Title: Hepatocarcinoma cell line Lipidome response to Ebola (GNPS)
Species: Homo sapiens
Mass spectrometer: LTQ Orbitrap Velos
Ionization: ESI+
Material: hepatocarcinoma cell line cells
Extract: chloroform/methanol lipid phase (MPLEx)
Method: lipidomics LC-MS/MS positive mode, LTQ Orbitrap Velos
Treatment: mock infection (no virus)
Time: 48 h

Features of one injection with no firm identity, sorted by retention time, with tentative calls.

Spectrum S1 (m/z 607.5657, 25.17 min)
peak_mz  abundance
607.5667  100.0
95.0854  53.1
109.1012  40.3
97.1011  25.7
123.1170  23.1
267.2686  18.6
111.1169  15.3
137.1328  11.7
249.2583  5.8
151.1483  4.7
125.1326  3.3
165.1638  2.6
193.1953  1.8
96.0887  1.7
Composition C39H75O4+; not identified further. Confidence 1.00.
Peaks:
  607.5667 = C39H75O4+ (precursor)
  267.2686 = C18H35O+
  249.2583 = C18H33+
  165.1638 = C12H21+
  151.1483 = C11H19+
  137.1328 = C10H17+
  125.1326 = C9H17+
  123.1170 = C9H15+
  111.1169 = C8H15+
  109.1012 = C8H13+
  97.1011 = C7H13+
  95.0854 = C7H11+

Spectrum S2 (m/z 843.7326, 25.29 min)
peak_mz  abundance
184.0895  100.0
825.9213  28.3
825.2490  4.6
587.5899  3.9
A weak lead: SM 44:1;O2, C49H99N2O6P, [M+H]+. This scan alone may not settle the call. Confidence 0.66.

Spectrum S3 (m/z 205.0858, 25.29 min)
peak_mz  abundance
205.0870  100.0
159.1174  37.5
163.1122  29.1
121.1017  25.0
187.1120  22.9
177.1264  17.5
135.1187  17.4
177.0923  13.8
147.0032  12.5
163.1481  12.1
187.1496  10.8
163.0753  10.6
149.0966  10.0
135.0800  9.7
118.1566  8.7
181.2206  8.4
Tentative composition C12H13O3+. This scan alone may not settle the call.

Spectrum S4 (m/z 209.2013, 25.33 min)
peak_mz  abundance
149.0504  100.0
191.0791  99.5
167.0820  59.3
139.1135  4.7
Composition C13H25N2+; not identified further. This scan alone may not settle the call. Much of the strong signal is not assigned to this ion.

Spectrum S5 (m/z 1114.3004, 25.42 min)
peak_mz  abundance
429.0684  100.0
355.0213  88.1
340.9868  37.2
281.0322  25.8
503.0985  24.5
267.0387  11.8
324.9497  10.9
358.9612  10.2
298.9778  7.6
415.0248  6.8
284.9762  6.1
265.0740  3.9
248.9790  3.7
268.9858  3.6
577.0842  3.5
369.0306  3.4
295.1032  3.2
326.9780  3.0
Likely siloxane background ion. This scan alone may not settle the call. Confidence 0.93.

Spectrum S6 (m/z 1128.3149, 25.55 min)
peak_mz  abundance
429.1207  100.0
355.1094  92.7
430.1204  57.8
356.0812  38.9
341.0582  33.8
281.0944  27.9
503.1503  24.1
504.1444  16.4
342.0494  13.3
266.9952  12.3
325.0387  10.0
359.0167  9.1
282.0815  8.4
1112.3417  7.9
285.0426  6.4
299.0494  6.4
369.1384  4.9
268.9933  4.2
Likely siloxane background ion. This scan alone may not settle the call. Confidence 0.93.

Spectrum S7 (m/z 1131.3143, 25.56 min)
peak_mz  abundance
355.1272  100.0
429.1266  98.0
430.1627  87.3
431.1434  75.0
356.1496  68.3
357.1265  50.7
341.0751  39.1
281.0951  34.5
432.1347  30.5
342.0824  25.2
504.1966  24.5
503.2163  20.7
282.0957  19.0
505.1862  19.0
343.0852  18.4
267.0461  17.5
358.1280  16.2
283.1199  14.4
Likely siloxane background ion. This scan alone may not settle the call. Confidence 0.93.

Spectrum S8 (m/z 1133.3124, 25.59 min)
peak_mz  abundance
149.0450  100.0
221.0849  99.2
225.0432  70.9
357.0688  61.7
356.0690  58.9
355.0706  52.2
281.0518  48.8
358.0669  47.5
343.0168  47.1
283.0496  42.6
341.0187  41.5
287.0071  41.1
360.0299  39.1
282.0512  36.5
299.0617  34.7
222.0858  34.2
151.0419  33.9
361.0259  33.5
Fragments with one fitting formula: 149.0450 C5H9O5+. No formula scored well. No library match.

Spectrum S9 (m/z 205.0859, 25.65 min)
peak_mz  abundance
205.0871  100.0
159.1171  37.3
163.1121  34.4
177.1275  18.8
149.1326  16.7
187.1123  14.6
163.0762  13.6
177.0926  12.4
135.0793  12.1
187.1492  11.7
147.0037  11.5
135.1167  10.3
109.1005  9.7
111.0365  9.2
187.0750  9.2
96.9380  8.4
Tentative composition C12H13O3+. This scan alone may not settle the call.

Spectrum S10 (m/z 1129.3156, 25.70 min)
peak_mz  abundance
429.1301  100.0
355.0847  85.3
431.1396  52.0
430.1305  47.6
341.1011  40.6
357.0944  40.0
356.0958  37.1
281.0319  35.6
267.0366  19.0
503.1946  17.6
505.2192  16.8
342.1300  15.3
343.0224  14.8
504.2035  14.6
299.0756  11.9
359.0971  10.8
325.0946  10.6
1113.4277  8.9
Likely siloxane background ion. This scan alone may not settle the call. Confidence 0.93.

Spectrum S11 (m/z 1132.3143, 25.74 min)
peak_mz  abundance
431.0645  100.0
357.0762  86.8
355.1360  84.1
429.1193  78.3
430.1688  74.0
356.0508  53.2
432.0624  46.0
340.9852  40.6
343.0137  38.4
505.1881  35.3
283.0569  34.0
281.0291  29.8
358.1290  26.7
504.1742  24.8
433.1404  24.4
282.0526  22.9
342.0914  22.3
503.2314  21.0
Likely siloxane background ion. This scan alone may not settle the call. Confidence 0.93.

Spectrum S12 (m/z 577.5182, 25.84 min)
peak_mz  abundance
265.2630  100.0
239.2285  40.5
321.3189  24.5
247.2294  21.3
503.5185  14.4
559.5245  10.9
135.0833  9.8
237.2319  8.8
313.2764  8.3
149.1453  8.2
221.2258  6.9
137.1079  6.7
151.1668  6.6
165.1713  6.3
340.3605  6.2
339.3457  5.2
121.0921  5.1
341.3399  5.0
Composition C37H69O4+; not identified further. This scan alone may not settle the call. Much of the strong signal is not assigned to this ion.

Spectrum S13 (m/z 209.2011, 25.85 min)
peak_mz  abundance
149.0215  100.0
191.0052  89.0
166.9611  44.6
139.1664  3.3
Composition C13H25N2+; not identified further. This scan alone may not settle the call. Much of the strong signal is not assigned to this ion.

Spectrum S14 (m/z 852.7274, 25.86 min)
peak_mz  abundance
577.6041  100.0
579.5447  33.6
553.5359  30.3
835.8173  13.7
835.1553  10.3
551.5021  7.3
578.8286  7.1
Composition C51H98NO8+; not identified further. This scan alone may not settle the call.

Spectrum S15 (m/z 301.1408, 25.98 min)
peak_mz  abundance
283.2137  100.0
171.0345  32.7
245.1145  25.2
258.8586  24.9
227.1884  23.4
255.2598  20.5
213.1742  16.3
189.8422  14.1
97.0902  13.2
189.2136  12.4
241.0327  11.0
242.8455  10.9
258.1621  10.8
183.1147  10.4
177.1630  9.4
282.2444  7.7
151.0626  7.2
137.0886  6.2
Tentative composition C16H22NaO4+. This scan alone may not settle the call. Much of the strong signal is not assigned to this ion.
